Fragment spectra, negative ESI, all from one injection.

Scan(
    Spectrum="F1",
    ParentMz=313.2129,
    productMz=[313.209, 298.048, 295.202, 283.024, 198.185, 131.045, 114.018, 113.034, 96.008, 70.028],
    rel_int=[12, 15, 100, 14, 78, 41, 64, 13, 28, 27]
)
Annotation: The ion is C16H29N2O4-.

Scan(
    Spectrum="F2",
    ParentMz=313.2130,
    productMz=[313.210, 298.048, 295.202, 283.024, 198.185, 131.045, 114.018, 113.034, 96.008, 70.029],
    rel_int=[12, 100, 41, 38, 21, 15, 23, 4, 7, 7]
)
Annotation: The ion is C16H29N2O4-. Much of the strong signal is not assigned to this ion.

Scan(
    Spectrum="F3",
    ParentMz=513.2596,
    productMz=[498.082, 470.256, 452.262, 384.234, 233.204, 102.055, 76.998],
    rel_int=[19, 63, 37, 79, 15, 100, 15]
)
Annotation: Likely formula C28H38N2O7 ([M-H]-, ion C28H37N2O7-).

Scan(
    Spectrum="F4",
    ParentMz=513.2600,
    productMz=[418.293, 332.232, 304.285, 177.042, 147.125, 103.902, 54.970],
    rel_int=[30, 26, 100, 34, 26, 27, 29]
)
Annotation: Tentative composition C28H37N2O7-. A better scan would help confirm this. Much of the strong signal is not assigned to this ion.

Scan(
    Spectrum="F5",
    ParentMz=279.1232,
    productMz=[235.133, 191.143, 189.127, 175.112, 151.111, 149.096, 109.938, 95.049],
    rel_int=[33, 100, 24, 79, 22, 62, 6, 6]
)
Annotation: Likely formula C15H20O5 ([M-H]-, ion C15H19O5-).

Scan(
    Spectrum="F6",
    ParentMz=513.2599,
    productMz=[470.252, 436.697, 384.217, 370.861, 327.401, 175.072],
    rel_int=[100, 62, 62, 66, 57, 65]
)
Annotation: Tentative composition C28H37N2O7-. A better scan would help confirm this.

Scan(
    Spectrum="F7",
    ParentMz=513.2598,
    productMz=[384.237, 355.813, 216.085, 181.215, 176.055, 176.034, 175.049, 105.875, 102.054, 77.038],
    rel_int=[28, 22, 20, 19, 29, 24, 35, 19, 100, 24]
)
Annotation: Tentative composition C28H37N2O7-. A better scan would help confirm this.

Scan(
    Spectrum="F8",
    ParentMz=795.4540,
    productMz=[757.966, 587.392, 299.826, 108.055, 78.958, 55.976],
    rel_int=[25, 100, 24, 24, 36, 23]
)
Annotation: Tentative composition C42H67O14-. Much of the strong signal is not assigned to this ion.

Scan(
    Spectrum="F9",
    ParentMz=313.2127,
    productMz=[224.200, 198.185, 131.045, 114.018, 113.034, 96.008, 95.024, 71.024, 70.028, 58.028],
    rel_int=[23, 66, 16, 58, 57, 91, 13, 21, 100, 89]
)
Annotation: The ion is C16H29N2O4-.

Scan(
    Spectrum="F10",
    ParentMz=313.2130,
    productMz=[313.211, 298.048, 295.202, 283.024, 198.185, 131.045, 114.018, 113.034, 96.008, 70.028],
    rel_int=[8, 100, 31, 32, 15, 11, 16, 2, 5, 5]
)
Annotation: The ion is C16H29N2O4-. Much of the strong signal is not assigned to this ion.

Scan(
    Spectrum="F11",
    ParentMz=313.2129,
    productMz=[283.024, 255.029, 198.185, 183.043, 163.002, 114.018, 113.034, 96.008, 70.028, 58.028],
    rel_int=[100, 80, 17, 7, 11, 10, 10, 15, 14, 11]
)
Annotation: The ion is C16H29N2O4-. Much of the strong signal is not assigned to this ion.

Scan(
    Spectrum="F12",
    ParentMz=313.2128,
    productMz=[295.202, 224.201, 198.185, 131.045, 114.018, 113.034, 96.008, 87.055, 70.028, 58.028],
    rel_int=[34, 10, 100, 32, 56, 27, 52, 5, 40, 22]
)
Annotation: The ion is C16H29N2O4-.

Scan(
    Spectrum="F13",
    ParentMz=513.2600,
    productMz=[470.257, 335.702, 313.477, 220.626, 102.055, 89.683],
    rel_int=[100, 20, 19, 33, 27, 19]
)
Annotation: Tentative composition C28H37N2O7-. A better scan would help confirm this.

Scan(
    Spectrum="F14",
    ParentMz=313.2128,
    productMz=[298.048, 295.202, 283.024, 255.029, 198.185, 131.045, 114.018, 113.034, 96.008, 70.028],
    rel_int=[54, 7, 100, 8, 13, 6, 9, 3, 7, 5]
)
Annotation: The ion is C16H29N2O4-. Much of the strong signal is not assigned to this ion.

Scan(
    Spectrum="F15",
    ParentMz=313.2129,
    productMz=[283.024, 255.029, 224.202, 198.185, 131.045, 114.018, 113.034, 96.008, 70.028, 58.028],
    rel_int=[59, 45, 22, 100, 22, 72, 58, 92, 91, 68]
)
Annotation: Likely Asn-C12:0, CCCCCCCCCCCC(=O)NC(CC(N)=O)C(=O)O or a close isomer (C16H30N2O4, [M-H]-).
